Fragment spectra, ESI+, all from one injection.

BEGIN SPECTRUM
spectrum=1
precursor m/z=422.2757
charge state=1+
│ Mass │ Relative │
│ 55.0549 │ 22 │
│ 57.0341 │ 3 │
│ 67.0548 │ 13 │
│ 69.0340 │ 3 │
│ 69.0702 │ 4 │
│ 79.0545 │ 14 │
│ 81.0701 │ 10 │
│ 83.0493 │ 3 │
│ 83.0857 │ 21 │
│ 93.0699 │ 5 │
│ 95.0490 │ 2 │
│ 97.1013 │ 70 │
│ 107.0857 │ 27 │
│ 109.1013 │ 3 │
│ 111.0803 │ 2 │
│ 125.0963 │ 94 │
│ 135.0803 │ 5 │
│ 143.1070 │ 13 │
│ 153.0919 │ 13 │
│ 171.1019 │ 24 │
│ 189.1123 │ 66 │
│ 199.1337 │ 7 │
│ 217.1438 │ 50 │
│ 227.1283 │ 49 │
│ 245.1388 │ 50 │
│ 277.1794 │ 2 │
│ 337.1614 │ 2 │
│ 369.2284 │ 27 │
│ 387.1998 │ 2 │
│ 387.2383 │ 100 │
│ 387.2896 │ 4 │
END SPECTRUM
Best ion formula, uncertain: C20H40NO8+. tR 231 s.
Peak formulas, by exact mass: 55.0549 C4H7+; 67.0548 C5H7+; 79.0545 C6H7+; 81.0701 C6H9+; 83.0857 C6H11+; 93.0699 C7H9+; 97.1013 C7H13+; 107.0857 C8H11+; 125.0963 C8H13O+; 135.0803 C9H11O+; 143.1070 C8H15O2+; 153.0919 C9H13O2+; 171.1019 C9H15O3+; 189.1123 C9H17O4+; 199.1337 C11H19O3+; 217.1438 C11H21O4+; 227.1283 C12H19O4+; 245.1388 C12H21O5+; 369.2284 C20H33O6+ (2 H2O + NH3 lost); 387.2383 C20H35O7+ (H2O + NH3 lost)

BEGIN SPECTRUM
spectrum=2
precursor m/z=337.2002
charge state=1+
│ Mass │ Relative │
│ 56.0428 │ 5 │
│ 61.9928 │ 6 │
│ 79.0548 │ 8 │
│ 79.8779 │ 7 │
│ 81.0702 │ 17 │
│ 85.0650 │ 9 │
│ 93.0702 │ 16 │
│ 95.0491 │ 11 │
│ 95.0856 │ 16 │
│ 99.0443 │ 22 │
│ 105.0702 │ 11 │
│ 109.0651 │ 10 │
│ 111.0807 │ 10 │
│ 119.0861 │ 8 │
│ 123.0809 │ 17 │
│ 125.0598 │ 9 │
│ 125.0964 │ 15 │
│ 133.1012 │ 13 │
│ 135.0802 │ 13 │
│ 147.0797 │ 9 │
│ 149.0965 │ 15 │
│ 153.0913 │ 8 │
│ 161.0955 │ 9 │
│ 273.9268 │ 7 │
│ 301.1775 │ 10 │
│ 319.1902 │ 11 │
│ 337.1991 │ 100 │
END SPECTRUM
Precursor loses H2O to 319.1902. Candidate ion formulas, none certain: C19H29O5+ (87% of fragment height). Assuming C19H29O5+: main product ions: 319.1902 C19H27O4+, 161.0955 C11H13O+, 153.0913 C9H13O2+, 149.0965 C10H13O+, 147.0797 C10H11O+, 135.0802 C9H11O+, 133.1012 C10H13+, 125.0964 C8H13O+, 125.0598 C7H9O2+, 123.0809 C8H11O+, 119.0861 C9H11+, 111.0807 C7H11O+, 109.0651 C7H9O+, 105.0702 C8H9+, 99.0443 C5H7O2+, 95.0856 C7H11+, 95.0491 C6H7O+, 93.0702 C7H9+, 85.0650 C5H9O+, 81.0702 C6H9+, 79.0548 C6H7+. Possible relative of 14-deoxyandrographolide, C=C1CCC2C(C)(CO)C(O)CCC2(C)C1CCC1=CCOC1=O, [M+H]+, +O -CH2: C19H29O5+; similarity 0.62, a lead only. tR 232 s.

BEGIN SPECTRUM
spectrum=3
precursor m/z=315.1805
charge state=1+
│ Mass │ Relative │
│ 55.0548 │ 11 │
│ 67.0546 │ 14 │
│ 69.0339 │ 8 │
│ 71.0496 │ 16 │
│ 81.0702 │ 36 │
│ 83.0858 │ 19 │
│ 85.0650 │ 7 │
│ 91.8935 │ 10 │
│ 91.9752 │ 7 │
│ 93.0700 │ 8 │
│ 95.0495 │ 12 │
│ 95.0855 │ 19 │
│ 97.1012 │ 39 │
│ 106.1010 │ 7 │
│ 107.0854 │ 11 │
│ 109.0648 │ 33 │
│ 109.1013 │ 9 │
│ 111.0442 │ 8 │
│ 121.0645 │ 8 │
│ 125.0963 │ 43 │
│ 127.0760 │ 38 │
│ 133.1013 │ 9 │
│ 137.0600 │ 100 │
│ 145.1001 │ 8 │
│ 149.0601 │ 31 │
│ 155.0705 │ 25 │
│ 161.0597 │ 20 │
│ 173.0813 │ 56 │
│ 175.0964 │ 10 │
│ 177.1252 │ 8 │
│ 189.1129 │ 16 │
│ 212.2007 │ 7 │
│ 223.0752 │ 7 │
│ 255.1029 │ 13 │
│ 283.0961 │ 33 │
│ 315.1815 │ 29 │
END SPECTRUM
Best ion formula, uncertain: C16H27O6+. tR 235 s.
Peak formulas, by exact mass: 55.0548 C4H7+; 67.0546 C5H7+; 69.0339 C4H5O+; 71.0496 C4H7O+; 81.0702 C6H9+; 83.0858 C6H11+; 85.0650 C5H9O+; 93.0700 C7H9+; 95.0495 C6H7O+; 95.0855 C7H11+; 97.1012 C7H13+; 107.0854 C8H11+; 109.0648 C7H9O+; 109.1013 C8H13+; 111.0442 C6H7O2+; 121.0645 C8H9O+; 125.0963 C8H13O+; 127.0760 C7H11O2+; 133.1013 C10H13+; 137.0600 C8H9O2+; 149.0601 C9H9O2+; 155.0705 C8H11O3+; 161.0597 C10H9O2+; 173.0813 C8H13O4+; 175.0964 C8H15O4+; 189.1129 C9H17O4+; 315.1815 precursor

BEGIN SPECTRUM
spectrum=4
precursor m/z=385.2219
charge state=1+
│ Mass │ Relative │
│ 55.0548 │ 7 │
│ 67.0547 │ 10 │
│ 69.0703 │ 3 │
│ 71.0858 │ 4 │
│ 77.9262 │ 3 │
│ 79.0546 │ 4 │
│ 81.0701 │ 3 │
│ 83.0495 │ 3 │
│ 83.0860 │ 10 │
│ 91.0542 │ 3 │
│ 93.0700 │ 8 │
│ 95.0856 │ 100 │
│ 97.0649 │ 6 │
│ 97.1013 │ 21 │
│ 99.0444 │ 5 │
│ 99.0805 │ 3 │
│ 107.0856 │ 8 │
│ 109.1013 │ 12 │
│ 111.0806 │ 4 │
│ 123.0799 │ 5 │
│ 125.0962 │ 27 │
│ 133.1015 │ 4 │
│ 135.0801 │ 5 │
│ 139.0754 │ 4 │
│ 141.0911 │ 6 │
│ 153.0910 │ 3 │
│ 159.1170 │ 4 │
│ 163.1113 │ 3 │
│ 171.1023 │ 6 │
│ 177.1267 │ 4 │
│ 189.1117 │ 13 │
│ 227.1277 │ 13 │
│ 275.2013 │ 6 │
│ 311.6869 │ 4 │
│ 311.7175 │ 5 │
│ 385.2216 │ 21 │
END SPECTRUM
Likely formula C20H32O7 ([M+H]+, ion C20H33O7+). This scan alone may not settle the call. tR 235 s.
Peak formulas, by exact mass: 55.0548 C4H7+; 67.0547 C5H7+; 83.0860 C6H11+; 93.0700 C7H9+; 95.0856 C7H11+; 97.0649 C6H9O+; 97.1013 C7H13+; 99.0444 C5H7O2+; 107.0856 C8H11+; 109.1013 C8H13+; 123.0799 C8H11O+; 125.0962 C8H13O+; 135.0801 C9H11O+; 141.0911 C8H13O2+; 171.1023 C9H15O3+; 177.1267 C12H17O+; 189.1117 C9H17O4+; 227.1277 C12H19O4+; 275.2013 C18H27O2+; 385.2216 precursor

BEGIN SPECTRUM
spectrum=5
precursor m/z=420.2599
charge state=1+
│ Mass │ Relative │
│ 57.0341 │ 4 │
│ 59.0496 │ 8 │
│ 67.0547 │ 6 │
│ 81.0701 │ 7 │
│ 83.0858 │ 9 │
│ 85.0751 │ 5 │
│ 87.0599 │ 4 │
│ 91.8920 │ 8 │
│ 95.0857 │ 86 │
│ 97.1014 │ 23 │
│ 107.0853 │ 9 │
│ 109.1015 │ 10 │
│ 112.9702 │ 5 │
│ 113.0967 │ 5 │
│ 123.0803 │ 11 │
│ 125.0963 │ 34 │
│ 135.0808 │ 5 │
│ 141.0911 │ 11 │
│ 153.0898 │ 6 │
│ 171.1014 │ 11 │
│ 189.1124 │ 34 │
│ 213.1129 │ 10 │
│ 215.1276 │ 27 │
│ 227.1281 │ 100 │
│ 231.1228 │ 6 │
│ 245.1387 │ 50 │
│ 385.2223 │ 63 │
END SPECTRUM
Best ion formula, uncertain: C20H38NO8+. tR 236 s.
Peak formulas, by exact mass: 57.0341 C3H5O+; 59.0496 C3H7O+; 67.0547 C5H7+; 81.0701 C6H9+; 83.0858 C6H11+; 95.0857 C7H11+; 97.1014 C7H13+; 107.0853 C8H11+; 109.1015 C8H13+; 113.0967 C7H13O+; 123.0803 C8H11O+; 125.0963 C8H13O+; 135.0808 C9H11O+; 141.0911 C8H13O2+; 171.1014 C9H15O3+; 189.1124 C9H17O4+; 213.1129 C11H17O4+; 215.1276 C11H19O4+; 227.1281 C12H19O4+; 231.1228 C11H19O5+; 245.1387 C12H21O5+; 385.2223 C20H33O7+ (H2O + NH3 lost)

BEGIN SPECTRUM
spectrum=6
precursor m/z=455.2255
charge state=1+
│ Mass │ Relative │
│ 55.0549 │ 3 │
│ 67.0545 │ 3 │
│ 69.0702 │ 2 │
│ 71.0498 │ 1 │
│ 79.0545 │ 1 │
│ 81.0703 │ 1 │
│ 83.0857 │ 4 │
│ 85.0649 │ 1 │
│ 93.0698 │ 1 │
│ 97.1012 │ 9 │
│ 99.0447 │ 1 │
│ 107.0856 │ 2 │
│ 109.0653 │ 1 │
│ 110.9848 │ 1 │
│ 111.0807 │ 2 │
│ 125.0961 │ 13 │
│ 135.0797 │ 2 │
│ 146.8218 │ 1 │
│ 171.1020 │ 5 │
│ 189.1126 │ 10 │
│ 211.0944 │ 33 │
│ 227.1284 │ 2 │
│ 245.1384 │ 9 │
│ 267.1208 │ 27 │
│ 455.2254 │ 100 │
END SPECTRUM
Best ion formula, uncertain: C21H36NaO9+. tR 237 s.
Peak formulas, by exact mass: 55.0549 C4H7+; 67.0545 C5H7+; 69.0702 C5H9+; 83.0857 C6H11+; 93.0698 C7H9+; 97.1012 C7H13+; 99.0447 C5H7O2+; 107.0856 C8H11+; 111.0807 C7H11O+; 125.0961 C8H13O+; 135.0797 C9H11O+; 171.1020 C9H15O3+; 189.1126 C9H17O4+; 211.0944 C9H16NaO4+; 227.1284 C12H19O4+; 245.1384 C12H21O5+; 267.1208 C12H20NaO5+; 455.2254 precursor

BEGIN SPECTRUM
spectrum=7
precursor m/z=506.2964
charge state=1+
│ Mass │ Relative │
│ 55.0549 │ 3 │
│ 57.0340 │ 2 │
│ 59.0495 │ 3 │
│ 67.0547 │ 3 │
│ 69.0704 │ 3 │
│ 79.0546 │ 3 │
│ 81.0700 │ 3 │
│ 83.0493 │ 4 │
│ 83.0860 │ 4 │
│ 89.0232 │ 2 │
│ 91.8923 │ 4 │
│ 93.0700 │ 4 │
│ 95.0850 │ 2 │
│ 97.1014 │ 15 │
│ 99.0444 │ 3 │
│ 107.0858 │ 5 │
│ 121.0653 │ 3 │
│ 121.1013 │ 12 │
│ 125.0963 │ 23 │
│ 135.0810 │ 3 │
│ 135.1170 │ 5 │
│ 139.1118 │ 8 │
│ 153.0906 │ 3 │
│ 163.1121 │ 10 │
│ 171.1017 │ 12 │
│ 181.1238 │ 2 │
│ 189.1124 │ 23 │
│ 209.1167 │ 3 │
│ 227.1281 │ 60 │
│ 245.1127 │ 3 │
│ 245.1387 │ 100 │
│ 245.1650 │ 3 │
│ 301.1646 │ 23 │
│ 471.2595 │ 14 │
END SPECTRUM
Best ion formula, uncertain: C24H44NO10+. tR 238 s.
Peak formulas, by exact mass: 97.1014 C7H13+; 107.0858 C8H11+; 121.1013 C9H13+; 125.0963 C8H13O+; 135.1170 C10H15+; 139.1118 C9H15O+; 163.1121 C11H15O+; 171.1017 C9H15O3+; 189.1124 C9H17O4+; 227.1281 C12H19O4+; 245.1387 C12H21O5+; 301.1646 C15H25O6+; 471.2595 C24H39O9+ (H2O + NH3 lost)

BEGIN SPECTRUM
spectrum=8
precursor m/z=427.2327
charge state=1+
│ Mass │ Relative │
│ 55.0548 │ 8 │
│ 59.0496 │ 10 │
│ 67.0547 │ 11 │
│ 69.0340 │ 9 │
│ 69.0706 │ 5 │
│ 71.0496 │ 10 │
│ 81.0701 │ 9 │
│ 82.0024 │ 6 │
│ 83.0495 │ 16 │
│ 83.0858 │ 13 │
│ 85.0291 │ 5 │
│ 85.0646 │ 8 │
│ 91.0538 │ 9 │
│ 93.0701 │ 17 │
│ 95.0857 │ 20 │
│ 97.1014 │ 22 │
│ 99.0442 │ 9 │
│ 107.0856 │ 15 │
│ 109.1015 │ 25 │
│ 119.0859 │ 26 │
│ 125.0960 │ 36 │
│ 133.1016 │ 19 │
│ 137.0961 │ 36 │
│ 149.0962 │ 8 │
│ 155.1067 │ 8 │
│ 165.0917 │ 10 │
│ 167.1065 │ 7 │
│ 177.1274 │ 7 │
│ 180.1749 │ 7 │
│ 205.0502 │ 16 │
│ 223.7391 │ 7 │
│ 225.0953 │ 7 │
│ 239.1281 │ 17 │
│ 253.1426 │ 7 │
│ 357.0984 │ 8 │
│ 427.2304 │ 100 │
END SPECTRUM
Candidate ion formulas, none certain: C22H35O8+ (96% of fragment height). The first would be C22H34O8 as [M+H]+. Assuming C22H35O8+: main product ions: 239.1281 C13H19O4+, 205.0502 C11H9O4+, 177.1274 C12H17O+, 167.1065 C10H15O2+, 165.0917 C10H13O2+, 155.1067 C9H15O2+, 149.0962 C10H13O+, 137.0961 C9H13O+, 133.1016 C10H13+, 125.0960 C8H13O+, 119.0859 C9H11+, 109.1015 C8H13+, 107.0856 C8H11+, 99.0442 C5H7O2+, 97.1014 C7H13+, 95.0857 C7H11+, 93.0701 C7H9+, 91.0538 C7H7+, 85.0646 C5H9O+, 85.0291 C4H5O2+, 83.0858 C6H11+, 83.0495 C5H7O+, 81.0701 C6H9+, 71.0496 C4H7O+, 69.0706 C5H9+, 69.0340 C4H5O+, 67.0547 C5H7+, 59.0496 C3H7O+, 55.0548 C4H7+. tR 245 s.

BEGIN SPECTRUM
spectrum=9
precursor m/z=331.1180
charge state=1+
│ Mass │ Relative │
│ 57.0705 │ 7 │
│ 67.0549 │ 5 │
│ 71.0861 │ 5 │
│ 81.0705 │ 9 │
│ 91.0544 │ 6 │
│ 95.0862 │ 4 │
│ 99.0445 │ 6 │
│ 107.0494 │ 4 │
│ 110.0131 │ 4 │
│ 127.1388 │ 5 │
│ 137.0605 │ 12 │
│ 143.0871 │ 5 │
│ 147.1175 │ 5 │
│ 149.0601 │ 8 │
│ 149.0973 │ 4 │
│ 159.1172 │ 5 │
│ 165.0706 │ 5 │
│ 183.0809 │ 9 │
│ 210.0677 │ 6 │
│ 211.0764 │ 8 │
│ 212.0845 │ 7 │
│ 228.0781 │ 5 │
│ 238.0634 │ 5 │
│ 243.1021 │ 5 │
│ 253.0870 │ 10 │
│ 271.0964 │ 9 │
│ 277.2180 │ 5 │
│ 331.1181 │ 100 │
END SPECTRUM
Best ion formula, uncertain: C18H19O6+. tR 246 s.
Peak formulas, by exact mass: 57.0705 C4H9+; 67.0549 C5H7+; 71.0861 C5H11+; 81.0705 C6H9+; 91.0544 C7H7+; 95.0862 C7H11+; 99.0445 C5H7O2+; 107.0494 C7H7O+; 137.0605 C8H9O2+; 147.1175 C11H15+; 149.0601 C9H9O2+; 159.1172 C12H15+; 165.0706 C13H9+; 183.0809 C13H11O+; 210.0677 C14H10O2+•; 211.0764 C14H11O2+; 228.0781 C14H12O3+•; 238.0634 C15H10O3+•; 243.1021 C15H15O3+ (C3H4O3 lost); 253.0870 C16H13O3+ (C2H6O3 lost); 271.0964 C16H15O4+ (C2H4O2 lost); 331.1181 precursor

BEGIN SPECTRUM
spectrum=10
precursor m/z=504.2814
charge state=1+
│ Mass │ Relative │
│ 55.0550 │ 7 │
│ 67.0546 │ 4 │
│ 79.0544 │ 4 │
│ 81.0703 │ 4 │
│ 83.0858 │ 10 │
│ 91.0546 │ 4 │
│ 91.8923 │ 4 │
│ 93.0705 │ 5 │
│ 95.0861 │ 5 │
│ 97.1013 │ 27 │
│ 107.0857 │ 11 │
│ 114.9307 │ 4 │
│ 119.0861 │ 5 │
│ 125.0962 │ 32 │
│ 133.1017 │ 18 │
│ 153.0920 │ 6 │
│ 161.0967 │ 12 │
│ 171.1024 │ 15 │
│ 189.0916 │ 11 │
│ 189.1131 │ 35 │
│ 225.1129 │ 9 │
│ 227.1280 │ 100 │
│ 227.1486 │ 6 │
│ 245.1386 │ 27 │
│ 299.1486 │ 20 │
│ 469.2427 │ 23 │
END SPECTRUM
Best ion formula, uncertain: C24H42NO10+. tR 252 s.
Peak formulas, by exact mass: 55.0550 C4H7+; 67.0546 C5H7+; 83.0858 C6H11+; 93.0705 C7H9+; 95.0861 C7H11+; 97.1013 C7H13+; 107.0857 C8H11+; 119.0861 C9H11+; 125.0962 C8H13O+; 133.1017 C10H13+; 153.0920 C9H13O2+; 161.0967 C11H13O+; 171.1024 C9H15O3+; 189.0916 C12H13O2+; 189.1131 C9H17O4+; 225.1129 C12H17O4+; 227.1280 C12H19O4+; 245.1386 C12H21O5+; 299.1486 C15H23O6+; 469.2427 C24H37O9+ (H2O + NH3 lost)

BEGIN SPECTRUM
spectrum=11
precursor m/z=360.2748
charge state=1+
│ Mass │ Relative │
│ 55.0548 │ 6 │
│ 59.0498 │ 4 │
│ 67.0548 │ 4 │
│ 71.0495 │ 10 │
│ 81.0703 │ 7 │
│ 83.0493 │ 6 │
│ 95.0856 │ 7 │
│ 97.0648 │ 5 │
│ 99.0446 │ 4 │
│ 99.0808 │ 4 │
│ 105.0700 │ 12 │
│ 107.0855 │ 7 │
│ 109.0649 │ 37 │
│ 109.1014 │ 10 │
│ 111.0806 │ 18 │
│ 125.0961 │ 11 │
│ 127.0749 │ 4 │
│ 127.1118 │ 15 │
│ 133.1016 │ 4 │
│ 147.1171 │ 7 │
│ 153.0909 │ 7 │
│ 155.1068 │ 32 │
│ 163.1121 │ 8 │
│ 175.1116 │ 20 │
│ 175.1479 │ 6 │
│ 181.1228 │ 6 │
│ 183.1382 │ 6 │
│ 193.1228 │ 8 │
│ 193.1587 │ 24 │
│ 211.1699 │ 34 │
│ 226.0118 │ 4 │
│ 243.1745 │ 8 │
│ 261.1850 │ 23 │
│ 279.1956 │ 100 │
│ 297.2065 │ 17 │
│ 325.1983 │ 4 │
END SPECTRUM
Composition C19H38NO5+; not identified further. This scan alone may not settle the call. tR 255 s.
Peak formulas, by exact mass: 55.0548 C4H7+; 67.0548 C5H7+; 71.0495 C4H7O+; 81.0703 C6H9+; 83.0493 C5H7O+; 95.0856 C7H11+; 97.0648 C6H9O+; 99.0808 C6H11O+; 105.0700 C8H9+; 107.0855 C8H11+; 109.0649 C7H9O+; 109.1014 C8H13+; 111.0806 C7H11O+; 125.0961 C8H13O+; 127.0749 C7H11O2+; 127.1118 C8H15O+; 133.1016 C10H13+; 147.1171 C11H15+; 153.0909 C9H13O2+; 155.1068 C9H15O2+; 163.1121 C11H15O+; 175.1116 C12H15O+; 175.1479 C13H19+; 181.1228 C11H17O2+; 183.1382 C11H19O2+; 193.1228 C12H17O2+; 193.1587 C13H21O+; 211.1699 C13H23O2+; 243.1745 C17H23O+; 261.1850 C17H25O2+ (C2H13NO3 lost); 279.1956 C17H27O3+ (C2H11NO2 lost); 297.2065 C17H29O4+ (C2H9NO lost)

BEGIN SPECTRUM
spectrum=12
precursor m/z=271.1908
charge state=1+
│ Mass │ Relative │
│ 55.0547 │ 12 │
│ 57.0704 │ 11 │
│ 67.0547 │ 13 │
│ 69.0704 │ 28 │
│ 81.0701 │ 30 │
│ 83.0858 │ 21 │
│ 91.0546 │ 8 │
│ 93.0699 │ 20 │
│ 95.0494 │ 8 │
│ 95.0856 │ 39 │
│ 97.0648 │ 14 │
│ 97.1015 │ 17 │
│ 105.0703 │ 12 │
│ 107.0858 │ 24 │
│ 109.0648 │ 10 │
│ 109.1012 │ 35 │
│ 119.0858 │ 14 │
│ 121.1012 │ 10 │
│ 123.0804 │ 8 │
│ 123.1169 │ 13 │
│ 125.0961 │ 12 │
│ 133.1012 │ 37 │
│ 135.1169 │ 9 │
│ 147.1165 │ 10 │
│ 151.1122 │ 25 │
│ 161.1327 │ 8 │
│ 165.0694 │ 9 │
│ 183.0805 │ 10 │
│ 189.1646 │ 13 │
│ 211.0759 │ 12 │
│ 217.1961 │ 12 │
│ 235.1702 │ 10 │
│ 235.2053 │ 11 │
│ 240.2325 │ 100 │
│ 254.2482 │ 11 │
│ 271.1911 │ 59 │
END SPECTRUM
Composition C15H27O4+; not identified further. tR 256 s.
Peak formulas, by exact mass: 55.0547 C4H7+; 57.0704 C4H9+; 67.0547 C5H7+; 69.0704 C5H9+; 81.0701 C6H9+; 83.0858 C6H11+; 91.0546 C7H7+; 93.0699 C7H9+; 95.0494 C6H7O+; 95.0856 C7H11+; 97.0648 C6H9O+; 97.1015 C7H13+; 105.0703 C8H9+; 107.0858 C8H11+; 109.0648 C7H9O+; 109.1012 C8H13+; 119.0858 C9H11+; 121.1012 C9H13+; 123.0804 C8H11O+; 123.1169 C9H15+; 125.0961 C8H13O+; 133.1012 C10H13+; 135.1169 C10H15+; 147.1165 C11H15+; 151.1122 C10H15O+; 161.1327 C12H17+; 189.1646 C14H21+ (CH6O4 lost); 235.1702 C15H23O2+ (2 H2O lost); 271.1911 precursor

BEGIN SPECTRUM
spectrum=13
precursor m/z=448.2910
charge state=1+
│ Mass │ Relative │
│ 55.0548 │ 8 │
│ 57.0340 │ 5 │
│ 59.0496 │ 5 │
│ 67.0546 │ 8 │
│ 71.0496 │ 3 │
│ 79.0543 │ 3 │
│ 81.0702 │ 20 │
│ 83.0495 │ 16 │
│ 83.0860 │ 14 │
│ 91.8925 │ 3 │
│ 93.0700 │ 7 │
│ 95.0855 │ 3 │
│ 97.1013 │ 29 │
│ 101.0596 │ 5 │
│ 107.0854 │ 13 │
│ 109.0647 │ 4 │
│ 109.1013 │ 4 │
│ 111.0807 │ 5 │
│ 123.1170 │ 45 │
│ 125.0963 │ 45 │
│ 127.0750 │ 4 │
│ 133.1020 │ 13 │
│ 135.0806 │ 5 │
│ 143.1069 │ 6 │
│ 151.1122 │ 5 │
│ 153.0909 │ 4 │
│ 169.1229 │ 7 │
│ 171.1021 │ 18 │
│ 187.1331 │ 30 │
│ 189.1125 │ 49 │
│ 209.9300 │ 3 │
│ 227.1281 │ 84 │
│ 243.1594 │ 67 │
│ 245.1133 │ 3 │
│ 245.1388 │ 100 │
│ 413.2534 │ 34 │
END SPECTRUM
Best ion formula, uncertain: C22H42NO8+. tR 257 s.
Peak formulas, by exact mass: 55.0548 C4H7+; 57.0340 C3H5O+; 59.0496 C3H7O+; 67.0546 C5H7+; 81.0702 C6H9+; 83.0495 C5H7O+; 83.0860 C6H11+; 93.0700 C7H9+; 97.1013 C7H13+; 101.0596 C5H9O2+; 107.0854 C8H11+; 109.0647 C7H9O+; 109.1013 C8H13+; 111.0807 C7H11O+; 123.1170 C9H15+; 125.0963 C8H13O+; 133.1020 C10H13+; 135.0806 C9H11O+; 143.1069 C8H15O2+; 151.1122 C10H15O+; 169.1229 C10H17O2+; 171.1021 C9H15O3+; 187.1331 C10H19O3+; 189.1125 C9H17O4+; 227.1281 C12H19O4+; 243.1594 C13H23O4+; 245.1388 C12H21O5+; 413.2534 C22H37O7+ (H2O + NH3 lost)

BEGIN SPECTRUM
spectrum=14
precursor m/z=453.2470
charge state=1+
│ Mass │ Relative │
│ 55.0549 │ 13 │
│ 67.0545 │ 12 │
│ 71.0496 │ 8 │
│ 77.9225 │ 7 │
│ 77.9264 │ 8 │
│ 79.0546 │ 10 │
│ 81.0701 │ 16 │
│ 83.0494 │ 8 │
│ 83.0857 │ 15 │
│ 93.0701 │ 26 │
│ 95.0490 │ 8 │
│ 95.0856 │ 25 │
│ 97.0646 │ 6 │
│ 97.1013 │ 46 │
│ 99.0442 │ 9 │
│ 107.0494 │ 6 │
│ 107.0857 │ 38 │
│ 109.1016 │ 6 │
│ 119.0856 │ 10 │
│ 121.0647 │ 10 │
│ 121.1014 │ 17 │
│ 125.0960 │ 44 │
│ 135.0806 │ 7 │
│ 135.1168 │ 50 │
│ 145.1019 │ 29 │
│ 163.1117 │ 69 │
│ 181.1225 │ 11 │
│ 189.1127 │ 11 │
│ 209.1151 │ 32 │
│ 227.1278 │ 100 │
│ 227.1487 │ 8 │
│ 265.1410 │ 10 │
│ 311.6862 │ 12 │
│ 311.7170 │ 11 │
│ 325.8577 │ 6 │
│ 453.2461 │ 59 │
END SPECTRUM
The ion at 227.1278 would be the monomer if this is a proton-bound dimer. Low-mass fragments fit 163.1117 C11H15O+, 135.1168 C10H15+, 135.0806 C9H11O+, 125.0960 C8H13O+, 121.1014 C9H13+, 121.0647 C8H9O+, 119.0856 C9H11+, 109.1016 C8H13+, 107.0857 C8H11+, 107.0494 C7H7O+, 99.0442 C5H7O2+, 97.1013 C7H13+, 97.0646 C6H9O+, 95.0856 C7H11+, 95.0490 C6H7O+, 93.0701 C7H9+, 83.0857 C6H11+, 83.0494 C5H7O+, 81.0701 C6H9+, 79.0546 C6H7+, 71.0496 C4H7O+, 67.0545 C5H7+. Candidate ion formulas, none certain: C22H38NaO8+ (85% of fragment height). tR 257 s.

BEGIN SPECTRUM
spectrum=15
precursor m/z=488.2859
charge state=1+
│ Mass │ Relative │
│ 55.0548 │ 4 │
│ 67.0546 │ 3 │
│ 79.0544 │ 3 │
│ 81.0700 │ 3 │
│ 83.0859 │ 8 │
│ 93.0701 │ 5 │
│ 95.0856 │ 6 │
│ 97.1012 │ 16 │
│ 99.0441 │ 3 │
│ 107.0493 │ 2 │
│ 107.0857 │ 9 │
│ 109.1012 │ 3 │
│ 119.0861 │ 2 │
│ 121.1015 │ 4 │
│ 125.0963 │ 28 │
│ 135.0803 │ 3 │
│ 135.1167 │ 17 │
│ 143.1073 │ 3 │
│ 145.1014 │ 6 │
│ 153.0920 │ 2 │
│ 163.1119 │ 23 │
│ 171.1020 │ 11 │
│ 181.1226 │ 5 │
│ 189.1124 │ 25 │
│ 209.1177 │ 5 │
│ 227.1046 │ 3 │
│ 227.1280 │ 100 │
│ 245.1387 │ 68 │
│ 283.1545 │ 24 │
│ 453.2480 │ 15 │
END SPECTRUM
Best ion formula, uncertain: C24H42NO9+. Another ion of the same compound would help confirm this. tR 258 s.
Peak formulas, by exact mass: 83.0859 C6H11+; 93.0701 C7H9+; 95.0856 C7H11+; 97.1012 C7H13+; 107.0857 C8H11+; 125.0963 C8H13O+; 135.1167 C10H15+; 145.1014 C11H13+; 163.1119 C11H15O+; 171.1020 C9H15O3+; 181.1226 C11H17O2+; 189.1124 C9H17O4+; 209.1177 C12H17O3+; 227.1280 C12H19O4+; 245.1387 C12H21O5+; 283.1545 C15H23O5+; 453.2480 C24H37O8+ (H2O + NH3 lost)

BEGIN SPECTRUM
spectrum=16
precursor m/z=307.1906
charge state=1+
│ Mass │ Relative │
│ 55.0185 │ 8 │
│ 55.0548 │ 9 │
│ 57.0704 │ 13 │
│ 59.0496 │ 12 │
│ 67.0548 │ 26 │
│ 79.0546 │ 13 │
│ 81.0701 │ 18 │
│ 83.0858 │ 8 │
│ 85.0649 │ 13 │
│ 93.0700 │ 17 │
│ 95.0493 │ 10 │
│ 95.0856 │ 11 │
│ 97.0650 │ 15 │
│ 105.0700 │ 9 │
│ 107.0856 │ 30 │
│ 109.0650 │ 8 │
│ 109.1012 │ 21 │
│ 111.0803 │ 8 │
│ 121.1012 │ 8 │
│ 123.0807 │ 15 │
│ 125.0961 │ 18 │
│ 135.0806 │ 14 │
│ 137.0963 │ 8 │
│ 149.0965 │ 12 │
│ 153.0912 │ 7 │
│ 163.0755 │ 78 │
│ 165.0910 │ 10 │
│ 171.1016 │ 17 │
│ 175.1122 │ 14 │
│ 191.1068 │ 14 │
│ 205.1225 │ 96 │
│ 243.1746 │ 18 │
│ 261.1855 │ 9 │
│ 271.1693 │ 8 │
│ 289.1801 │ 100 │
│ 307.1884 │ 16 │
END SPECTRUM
A weak lead: FA 18:5;O2, C18H26O4, [M+H]+. tR 260 s.
Peak formulas, by exact mass: 55.0185 C3H3O+; 55.0548 C4H7+; 57.0704 C4H9+; 59.0496 C3H7O+; 67.0548 C5H7+; 79.0546 C6H7+; 81.0701 C6H9+; 83.0858 C6H11+; 85.0649 C5H9O+; 93.0700 C7H9+; 95.0493 C6H7O+; 95.0856 C7H11+; 97.0650 C6H9O+; 105.0700 C8H9+; 107.0856 C8H11+; 109.0650 C7H9O+; 109.1012 C8H13+; 111.0803 C7H11O+; 121.1012 C9H13+; 123.0807 C8H11O+; 125.0961 C8H13O+; 135.0806 C9H11O+; 137.0963 C9H13O+; 149.0965 C10H13O+; 153.0912 C9H13O2+; 163.0755 C10H11O2+; 165.0910 C10H13O2+; 171.1016 C9H15O3+; 175.1122 C12H15O+; 191.1068 C12H15O2+; 205.1225 C13H17O2+; 243.1746 C17H23O+ (CH2O2 + H2O lost); 261.1855 C17H25O2+ (CH2O2 lost); 271.1693 C18H23O2+ (2 H2O lost); 289.1801 C18H25O3+ (H2O lost); 307.1884 precursor

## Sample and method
Species: Homo sapiens
MS platform: Q Exactive
Run details: material: skin swab
Data set: Pharm vs Control Skin study
Accession: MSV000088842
